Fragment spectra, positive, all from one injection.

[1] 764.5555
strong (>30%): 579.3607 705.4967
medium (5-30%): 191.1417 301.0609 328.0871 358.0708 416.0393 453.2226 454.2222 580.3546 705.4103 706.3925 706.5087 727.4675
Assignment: Ion formula probably C44H79NO7P+. This scan alone may not settle the call. Much of the strong signal is not assigned to this ion. RT = 11.3 min

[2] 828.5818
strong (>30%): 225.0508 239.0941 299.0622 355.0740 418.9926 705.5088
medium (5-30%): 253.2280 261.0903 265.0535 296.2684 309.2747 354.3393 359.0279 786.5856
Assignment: Reads as siloxane background ion. This scan alone may not settle the call. Confidence 0.93. RT = 11.6 min

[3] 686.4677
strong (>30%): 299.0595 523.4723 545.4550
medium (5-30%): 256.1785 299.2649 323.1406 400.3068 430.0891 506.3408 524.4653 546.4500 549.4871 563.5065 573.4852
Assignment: Ion formula probably C34H64N5O9+. This scan alone may not settle the call. Confidence 0.80. RT = 12.0 min.
Assigned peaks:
  549.4871: C33H63N3O3+•
  545.4550: C33H59N3O3+•
  506.3408: C24H48N3O8+
  400.3068: C22H42NO5+
  323.1406: C22H17N3+•

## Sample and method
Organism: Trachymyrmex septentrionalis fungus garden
Acquired on: maXis
Material: fungus garden
Method: C18 reversed phase, ESI, maXis Q-TOF
Extract: dichloromethane/methanol
Project: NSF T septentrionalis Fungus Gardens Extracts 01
